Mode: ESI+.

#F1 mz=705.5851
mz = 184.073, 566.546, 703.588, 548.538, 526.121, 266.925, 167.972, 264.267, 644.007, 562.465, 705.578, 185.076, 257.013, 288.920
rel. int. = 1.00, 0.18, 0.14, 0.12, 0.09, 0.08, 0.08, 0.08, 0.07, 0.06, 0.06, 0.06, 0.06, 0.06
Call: Tentatively the lipid SM 34:0;O2 (C39H81N2O6P, [M+H]+). A better scan would help confirm this. (p = 0.66). tR 407 s.
Peak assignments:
  548.538 = C36H70NO2+ (C3H12NO4P lost)
  264.267 = C18H34N+
  184.073 = C5H15NO4P+

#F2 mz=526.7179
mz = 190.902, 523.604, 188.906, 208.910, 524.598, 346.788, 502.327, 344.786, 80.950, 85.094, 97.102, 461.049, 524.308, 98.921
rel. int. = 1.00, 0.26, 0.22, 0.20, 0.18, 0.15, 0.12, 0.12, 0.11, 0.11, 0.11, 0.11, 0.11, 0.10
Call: Unassigned. tR 532 s.

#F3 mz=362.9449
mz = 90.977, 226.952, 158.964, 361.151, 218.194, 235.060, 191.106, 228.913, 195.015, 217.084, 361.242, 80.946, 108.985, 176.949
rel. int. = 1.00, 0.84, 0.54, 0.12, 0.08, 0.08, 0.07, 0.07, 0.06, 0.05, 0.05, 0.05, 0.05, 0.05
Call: Likely inorganic or metal-containing ion. (p = 0.80). tR 578 s.

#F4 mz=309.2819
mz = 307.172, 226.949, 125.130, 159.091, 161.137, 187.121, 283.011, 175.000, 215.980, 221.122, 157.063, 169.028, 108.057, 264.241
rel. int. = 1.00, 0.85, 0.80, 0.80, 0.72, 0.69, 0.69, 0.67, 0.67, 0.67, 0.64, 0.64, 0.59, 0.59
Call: Best ion formula, uncertain: C20H37O2+. A better scan would help confirm this. tR 583 s.

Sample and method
Acquired on: impact
Run type: blank
Method: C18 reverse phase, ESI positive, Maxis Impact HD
Title: Malawi Legume Study
